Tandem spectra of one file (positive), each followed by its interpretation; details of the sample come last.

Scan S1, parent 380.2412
85.1012	147	C6H13+
89.0597	202
89.0646	36
122.0421	39
133.0861	140
177.1109	49
195.1225	336	C8H19O5+
335.2775	49
363.3083	46
380.2432	999	precursor
-> Ion formula probably C19H35NNaO5+. Estimated probability 0.56. RT = 5.4 min

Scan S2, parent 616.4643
85.1012	215	C6H13+
87.0442	60	C4H7O2+
89.0598	999	C4H9O2+
107.0856	48	C8H11+
117.0912	68	C6H13O2+
133.0858	483	C6H13O3+
177.1117	151	C8H17O4+
358.4358	38
447.3460	50
-> Tentatively CCCCCCCCCCOCCOCCOCCOCCOCCOCCOCCOCCOCCOCCO or a related isomer (C30H62O11, [M+NH4]+). Estimated probability 0.62. RT = 5.2 min.
Structure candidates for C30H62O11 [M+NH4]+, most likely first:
CCCCCCCCCCOCCOCCOCCOCCOCCOCCOCCOCCOCCOCCO, p=0.62
other, p=0.38

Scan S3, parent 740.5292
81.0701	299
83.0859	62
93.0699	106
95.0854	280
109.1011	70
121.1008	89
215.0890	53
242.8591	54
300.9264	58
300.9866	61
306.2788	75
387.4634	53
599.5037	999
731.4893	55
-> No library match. Candidate ion formulas, none certain: C41H74NO10+ 0.41; C39H75NNaO10+ 0.09. Fragments with one fitting formula: 121.1008 C9H13+, 109.1011 C8H13+, 95.0854 C7H11+, 93.0699 C7H9+, 83.0859 C6H11+, 81.0701 C6H9+. RT = 4.0 min

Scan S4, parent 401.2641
95.0857	44	C7H11+
150.1273	37
162.1278	207	C11H16N+
163.1115	216	C11H15O+
181.1223	673	C11H17O2+
190.1229	152	C12H16NO+
208.1335	756	C12H18NO2+
226.1441	999	C12H20NO3+
268.1546	196	C14H22NO4+
277.2170	71	C18H29O2+
285.2612	39
324.2171	69	C18H30NO4+ loss of C2H7NO2
-> Ion formula probably C20H37N2O6+. Estimated probability 0.57. RT = 5.1 min

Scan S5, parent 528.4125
85.1013	241	C6H13+
89.0598	999	C4H9O2+
117.0910	90	C6H13O2+
131.0703	31
133.0860	578	C6H13O3+
177.1124	149	C8H17O4+
185.1899	35
229.2163	52	C14H29O2+
273.2437	34
371.2278	32
423.2859	173
447.3446	37
449.6862	27
511.3833	125	C26H55O9+ loss of NH3
-> Tentatively CCCCCCCCCCOCCOCCOCCOCCOCCOCCOCCOCCO or a related isomer (C26H54O9, [M+NH4]+). Class: Organooxygen compounds. Estimated probability 0.68. RT = 5.2 min.
Structure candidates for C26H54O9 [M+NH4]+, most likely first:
CCCCCCCCCCOCCOCCOCCOCCOCCOCCOCCOCCO, p=0.68
other, p=0.32

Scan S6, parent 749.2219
147.0438	646	C9H7O2+
161.0597	275	C10H9O2+
179.0698	96	C10H11O3+
184.0492	348	C10H9NaO2+•
185.0572	115	C10H10NaO2+
191.0708	74	C11H11O3+
193.0859	101	C11H13O3+
215.0677	999	C11H12NaO3+
230.0547	94
365.0976	90
371.1118	345
378.1054	77
393.0966	663
749.2216	179	precursor
-> C40H38NaO13+; most likely C40H38O13 as [M+Na]+. No structure assigned. Estimated probability 0.79. RT = 4.9 min

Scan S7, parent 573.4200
99.0805	36	C6H11O+
167.1398	37	C9H20NaO+
217.1060	35	C10H17O5+
244.3007	29
247.1055	230	C11H16N2NaO3+
248.0879	52
331.2352	125	C18H32N2NaO2+
461.2976	66	C24H42N2NaO5+
573.4234	999	precursor
-> Ion formula probably C32H58N2NaO5+. Estimated probability 0.69. RT = 6.0 min

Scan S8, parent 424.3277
81.0701	136	C6H9+
90.9768	30
97.0648	35
99.0805	307	C6H11O+
101.0959	56	C6H13O+
115.0752	330	C6H11O2+
117.0911	171	C6H13O2+
123.0570	28
157.1225	999	C9H17O2+
175.1334	45	C9H19O3+
215.1643	96	C12H23O3+
220.9352	47
233.1754	29
407.3015	90	C21H43O7+ loss of NH3
-> [M+NH4]+ of C21H42O7; best candidate, uncertain: C=CCOCC(C)OCC(C)OCC(C)OCC(C)OCC(C)OCC(C)O. Class: Organooxygen compounds. Estimated probability 0.63. RT = 4.5 min.
Structure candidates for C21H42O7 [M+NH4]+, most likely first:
C=CCOCC(C)OCC(C)OCC(C)OCC(C)OCC(C)OCC(C)O, p=0.63
other, p=0.37

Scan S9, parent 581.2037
91.0543	57	C7H7+
93.0334	65	C6H5O+
119.0492	156	C8H7O+
121.0647	106	C8H9O+
147.0442	999	C9H7O2+
149.0602	344	C9H9O2+
153.0914	63	C9H13O2+
165.0911	99	C10H13O2+
177.0550	331	C10H9O3+
181.0505	110	C9H9O4+
181.0862	177	C10H13O3+
207.1019	143	C12H15O3+
209.0813	471	C11H13O4+
417.1544	172	C22H25O8+
-> Ion formula probably C31H33O11+. Estimated probability 0.51. RT = 4.1 min

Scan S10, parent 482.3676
75.9107	55
81.0700	66	C6H9+
90.9767	64
97.0647	56	C6H9O+
99.0804	387	C6H11O+
101.0962	81	C6H13O+
112.9573	54
115.0751	286	C6H11O2+
117.0907	241	C6H13O2+
157.1227	999	C9H17O2+
215.1641	63	C12H23O3+
447.3495	82
-> C24H52NO8+; most likely C24H48O8 as [M+NH4]+. No structure assigned. Class: Organooxygen compounds. Estimated probability 0.85. RT = 4.9 min.
Structure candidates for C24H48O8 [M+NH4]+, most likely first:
C=CCOCC(C)OCC(C)OCC(C)OCC(C)OCC(C)OCC(C)OCC(C)O (in silico), p=0.18
C=CCOC(C)COC(C)COC(C)COC(C)COC(C)COC(C)COC(C)CO (in silico), p=0.03
other, p=0.79

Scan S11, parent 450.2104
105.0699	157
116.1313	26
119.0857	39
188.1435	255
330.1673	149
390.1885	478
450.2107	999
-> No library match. No confident formula. Neutral losses: C2H4O2 to 390.1885. Fragments with one fitting formula: 119.0857 C9H11+, 105.0699 C8H9+. RT = 4.5 min

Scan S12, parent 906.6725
87.0446	50	C4H7O2+
97.9506	38
99.0803	81	C6H11O+
101.0959	100	C6H13O+
115.0755	379	C6H11O2+
117.0910	999	C6H13O2+
146.9820	48
175.1333	417	C9H19O3+
176.0832	44
226.9527	46
233.1753	63	C12H25O4+
234.8898	52
423.0624	50
-> [M+NH4]+ of C45H92O16, probably CC(O)COC(C)COC(C)COC(C)COC(C)COC(C)COC(C)COC(C)COC(C)COC(C)COC(C)COC(C)COC(C)COC(C)COC(C)CO. Class: Organooxygen compounds. Estimated probability 0.76. RT = 5.3 min.
Structure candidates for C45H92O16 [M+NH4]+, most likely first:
CC(O)COC(C)COC(C)COC(C)COC(C)COC(C)COC(C)COC(C)COC(C)COC(C)COC(C)COC(C)COC(C)COC(C)COC(C)CO, p=0.76
other, p=0.24

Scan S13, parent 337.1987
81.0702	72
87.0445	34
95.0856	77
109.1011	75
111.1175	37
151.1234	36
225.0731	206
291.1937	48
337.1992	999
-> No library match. Candidate ion formulas, none certain: C15H25N6O3+ 0.50; C17H30NaO5+ 0.11. The first would be C15H24N6O3 as [M+H]+. Assuming C15H25N6O3+: fragments: 291.1937 C14H23N6O+, 225.0731 C7H9N6O3+, 151.1234 C9H15N2+, 111.1175 C8H15+, 109.1011 C8H13+, 95.0856 C7H11+, 87.0445 C4H7O2+, 81.0702 C6H9+. Neutral losses: CH2O2 to 291.1937. RT = 5.1 min

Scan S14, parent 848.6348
81.0700	48	C6H9+
87.0443	59	C4H7O2+
97.0651	43	C6H9O+
99.0803	41	C6H11O+
115.0752	235	C6H11O2+
117.0910	999	C6H13O2+
146.9817	128
175.1330	310	C9H19O3+
233.1756	172	C12H25O4+
335.2588	51	C21H35O3+
447.3479	45	C28H47O4+
597.4891	42
721.4785	42
780.5577	112
-> [M+NH4]+ of C42H86O15, probably CC(O)COC(C)COC(C)COC(C)COC(C)COC(C)COC(C)COC(C)COC(C)COC(C)COC(C)COC(C)COC(C)COC(C)CO. Estimated probability 0.77. RT = 5.2 min.
Structure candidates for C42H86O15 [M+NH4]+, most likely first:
CC(O)COC(C)COC(C)COC(C)COC(C)COC(C)COC(C)COC(C)COC(C)COC(C)COC(C)COC(C)COC(C)COC(C)CO, p=0.77
other, p=0.23

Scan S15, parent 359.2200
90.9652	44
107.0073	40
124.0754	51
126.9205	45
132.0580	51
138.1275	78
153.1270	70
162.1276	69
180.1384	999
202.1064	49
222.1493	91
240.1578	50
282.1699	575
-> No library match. No confident formula. Fragments with one fitting formula: 162.1276 C11H16N+, 138.1275 C9H16N+. RT = 4.4 min

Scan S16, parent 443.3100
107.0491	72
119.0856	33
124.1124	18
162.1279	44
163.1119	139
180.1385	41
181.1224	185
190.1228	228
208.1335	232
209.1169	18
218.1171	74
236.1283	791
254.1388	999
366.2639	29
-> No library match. Candidate ion formulas, none certain: C23H43N2O6+ 0.10. Fragments with one fitting formula: 163.1119 C11H15O+. RT = 5.2 min

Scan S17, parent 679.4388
96.0652	24
126.9726	24
149.0959	32	C10H13O+
165.0904	32	C10H13O2+
193.0859	320	C11H13O3+
211.0963	94	C11H15O4+
221.0817	229	C12H13O4+
239.0915	633	C12H15O5+
257.1009	271
299.1097	28	C12H20NaO7+
313.1651	45	C16H25O6+
407.1814	28
519.3732	30
679.4399	999	precursor
-> Ion formula probably C36H64NaO10+. Estimated probability 0.54. RT = 6.0 min

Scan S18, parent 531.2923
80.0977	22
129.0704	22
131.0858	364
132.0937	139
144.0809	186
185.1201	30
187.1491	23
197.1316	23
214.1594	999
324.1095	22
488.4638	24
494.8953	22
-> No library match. Candidate ion formulas, none certain: C25H43N2O10+ 0.17. Fragments with one fitting formula: 144.0809 C10H10N+, 131.0858 C10H11+. RT = 4.7 min

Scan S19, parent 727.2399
107.0500	35
119.0490	45	C8H7O+
147.0440	999	C9H7O2+
167.0703	31
181.0498	150	C9H9O4+
191.0702	163	C11H11O3+
363.2537	29
371.1131	256	C20H19O7+
430.8551	32
633.9803	37
647.9133	35
-> Ion formula probably C40H39O13+. Estimated probability 0.77. RT = 4.9 min

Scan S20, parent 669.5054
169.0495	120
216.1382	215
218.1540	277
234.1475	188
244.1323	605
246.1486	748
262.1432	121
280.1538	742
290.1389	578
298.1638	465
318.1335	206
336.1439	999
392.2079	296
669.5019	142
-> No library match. Candidate ion formulas, none certain: C37H69N2O8+ 0.28. RT = 5.9 min

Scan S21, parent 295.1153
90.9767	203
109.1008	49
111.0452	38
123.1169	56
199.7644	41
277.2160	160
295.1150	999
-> Ion formula probably C13H20NaO6+. This ion alone may not settle the call. RT = 4.4 min

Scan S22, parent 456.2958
81.0338	45	C5H5O+
84.0445	58	C4H6NO+
99.0441	228	C5H7O2+
109.0284	107	C6H5O2+
127.0390	321	C6H7O3+
145.0496	96	C6H9O4+
182.0815	83	C9H12NO3+
183.1019	104	C10H15O3+
200.1282	327	C10H18NO3+
238.1440	999	C13H20NO3+
266.1385	501	C14H20NO4+
340.2123	369	C18H30NO5+
354.2306	58
382.2229	634	C20H32NO6+ loss of C4H10O
-> Ion formula probably C24H42NO7+. Estimated probability 0.77. RT = 5.3 min

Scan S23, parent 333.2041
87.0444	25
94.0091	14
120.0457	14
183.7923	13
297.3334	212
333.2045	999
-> Composition C18H30NaO4+; not identified further. This ion alone may not settle the call. RT = 5.1 min

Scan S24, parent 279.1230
80.9481	767
81.0339	199	C5H5O+
83.0493	327	C5H7O+
111.0442	182	C6H7O2+
129.0548	425	C6H9O3+
133.0650	999	C9H9O+
149.0236	482	C8H5O3+
169.1601	75
219.0573	432
259.0114	87
279.1223	493	precursor
-> Ion formula probably C15H19O5+. Estimated probability 0.78. RT = 4.6 min

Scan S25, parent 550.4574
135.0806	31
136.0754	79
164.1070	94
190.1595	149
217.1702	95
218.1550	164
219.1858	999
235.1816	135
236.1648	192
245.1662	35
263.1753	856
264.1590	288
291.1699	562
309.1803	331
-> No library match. Candidate ion formulas, none certain: C32H60N3O4+ 0.24. RT = 5.9 min

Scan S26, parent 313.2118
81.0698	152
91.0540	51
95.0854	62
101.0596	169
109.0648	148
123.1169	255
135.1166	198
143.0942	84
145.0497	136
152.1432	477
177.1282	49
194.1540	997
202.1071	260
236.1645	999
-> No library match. Candidate ion formulas, none certain: C16H29N2O4+ 0.66. The first would be C16H28N2O4 as [M+H]+. Assuming C16H29N2O4+: assigned ions: 236.1645 C14H22NO2+, 202.1071 C9H16NO4+, 194.1540 C12H20NO+, 177.1282 C12H17O+, 152.1432 C10H18N+, 145.0497 C6H9O4+, 135.1166 C10H15+, 123.1169 C9H15+, 109.0648 C7H9O+, 101.0596 C5H9O2+, 95.0854 C7H11+, 91.0540 C7H7+, 81.0698 C6H9+. RT = 4.1 min

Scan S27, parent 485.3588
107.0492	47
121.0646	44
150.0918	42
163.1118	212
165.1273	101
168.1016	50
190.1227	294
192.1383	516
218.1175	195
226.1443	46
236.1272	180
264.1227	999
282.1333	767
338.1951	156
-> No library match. Candidate ion formulas, none certain: C26H49N2O6+ 0.24. RT = 5.5 min

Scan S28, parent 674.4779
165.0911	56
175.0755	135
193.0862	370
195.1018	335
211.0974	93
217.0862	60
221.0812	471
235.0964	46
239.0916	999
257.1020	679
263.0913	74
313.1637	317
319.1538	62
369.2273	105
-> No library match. Candidate ion formulas, none certain: C36H69NO8P+ 0.44. RT = 6.0 min

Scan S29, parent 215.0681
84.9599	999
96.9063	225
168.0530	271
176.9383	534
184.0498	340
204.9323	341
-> Composition C11H12NaO3+; not identified further. This ion alone may not settle the call. RT = 4.3 min

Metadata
Source: Zea mays
Instrument: Q-Exactive
Preparation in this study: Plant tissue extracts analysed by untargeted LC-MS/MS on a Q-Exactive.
Sample metadata: material: root; time: time point T4; treatment: uninoculated control
Title: Corn Time Laps II
MassIVE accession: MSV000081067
